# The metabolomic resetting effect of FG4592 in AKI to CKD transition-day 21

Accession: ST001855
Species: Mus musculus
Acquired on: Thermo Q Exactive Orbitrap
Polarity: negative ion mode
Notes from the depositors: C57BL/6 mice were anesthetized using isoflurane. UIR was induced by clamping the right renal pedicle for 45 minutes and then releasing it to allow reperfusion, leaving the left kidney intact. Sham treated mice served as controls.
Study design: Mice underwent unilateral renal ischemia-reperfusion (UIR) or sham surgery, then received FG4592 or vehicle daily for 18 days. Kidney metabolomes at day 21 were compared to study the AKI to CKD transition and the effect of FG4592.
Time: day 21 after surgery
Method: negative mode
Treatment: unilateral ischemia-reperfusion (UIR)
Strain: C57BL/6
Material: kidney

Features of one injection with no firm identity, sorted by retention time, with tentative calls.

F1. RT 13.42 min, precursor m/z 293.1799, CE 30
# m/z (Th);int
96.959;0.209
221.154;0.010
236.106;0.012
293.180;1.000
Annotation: Tentatively Myristyl sulfate, CCCCCCCCCCCCCCOS(=O)(=O)O or a related isomer (C14H30O4S, [M-H]-). Confidence 0.51.
Candidates for C14H30O4S [M-H]-, with the chance of each: Myristyl sulfate, CCCCCCCCCCCCCCOS(=O)(=O)O 0.51; sodium-tetradecyl-sulfate, CCCCC(CC)CCC(CC(C)C)OS(=O)(=O)O 0.11; other 0.38
Assigned peaks: 96.959 = HO4S-

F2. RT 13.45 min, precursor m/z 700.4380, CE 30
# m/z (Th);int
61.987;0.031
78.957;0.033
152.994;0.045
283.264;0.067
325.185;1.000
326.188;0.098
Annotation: Formula candidates: C33H67NO12P- (95% of fragment height); C40H63NO7P- (95% of fragment height). Under C33H67NO12P-: peaks explained: 325.185 C14H29O8-, 283.264 C18H35O2-, 152.994 C3H6O5P-. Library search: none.

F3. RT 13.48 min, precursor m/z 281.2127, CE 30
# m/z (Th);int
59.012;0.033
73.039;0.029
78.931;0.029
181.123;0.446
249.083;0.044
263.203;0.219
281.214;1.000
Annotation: Mass differences fit H2O to 263.203. Low-mass fragments fit 73.039 C2H5N2O-, 59.012 C2H3O2-. No confident formula. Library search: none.
